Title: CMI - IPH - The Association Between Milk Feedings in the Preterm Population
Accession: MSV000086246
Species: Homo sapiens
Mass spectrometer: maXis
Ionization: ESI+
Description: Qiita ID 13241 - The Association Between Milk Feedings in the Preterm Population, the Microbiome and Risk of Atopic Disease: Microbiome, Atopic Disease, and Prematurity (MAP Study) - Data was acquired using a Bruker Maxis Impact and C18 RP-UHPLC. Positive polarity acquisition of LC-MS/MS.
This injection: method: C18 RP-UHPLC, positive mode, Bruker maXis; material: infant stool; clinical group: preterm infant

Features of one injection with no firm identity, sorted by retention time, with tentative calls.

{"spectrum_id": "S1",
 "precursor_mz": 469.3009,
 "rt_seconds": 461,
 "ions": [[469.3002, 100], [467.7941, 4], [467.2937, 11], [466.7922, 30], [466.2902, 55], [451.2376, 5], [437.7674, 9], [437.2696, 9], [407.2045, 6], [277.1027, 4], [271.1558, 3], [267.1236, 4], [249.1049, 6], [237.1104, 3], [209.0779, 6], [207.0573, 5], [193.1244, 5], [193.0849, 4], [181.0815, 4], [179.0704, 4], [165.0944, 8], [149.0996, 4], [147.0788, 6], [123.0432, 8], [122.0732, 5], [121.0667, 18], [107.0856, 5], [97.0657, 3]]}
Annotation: Low-mass fragments fit 107.0856 C8H11+, 97.0657 C6H9O+.

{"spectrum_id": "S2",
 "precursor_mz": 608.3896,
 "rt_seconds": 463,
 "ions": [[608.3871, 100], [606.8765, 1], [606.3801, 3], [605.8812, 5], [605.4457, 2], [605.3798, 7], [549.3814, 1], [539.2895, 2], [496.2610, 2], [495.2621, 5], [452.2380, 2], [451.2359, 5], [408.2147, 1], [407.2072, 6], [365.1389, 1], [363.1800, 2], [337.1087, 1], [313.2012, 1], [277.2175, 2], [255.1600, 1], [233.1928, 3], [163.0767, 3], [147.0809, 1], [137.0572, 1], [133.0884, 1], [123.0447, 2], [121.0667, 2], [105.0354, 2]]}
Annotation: Unknown.

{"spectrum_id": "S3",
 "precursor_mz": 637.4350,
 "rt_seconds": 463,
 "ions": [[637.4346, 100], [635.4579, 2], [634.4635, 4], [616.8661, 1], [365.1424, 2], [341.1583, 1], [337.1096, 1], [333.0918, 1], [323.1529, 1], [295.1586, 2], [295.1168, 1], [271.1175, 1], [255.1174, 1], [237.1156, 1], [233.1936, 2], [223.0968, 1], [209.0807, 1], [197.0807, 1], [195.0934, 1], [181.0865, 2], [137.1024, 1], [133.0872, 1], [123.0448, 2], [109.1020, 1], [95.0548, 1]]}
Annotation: Low-mass fragments fit 109.1020 C8H13+.
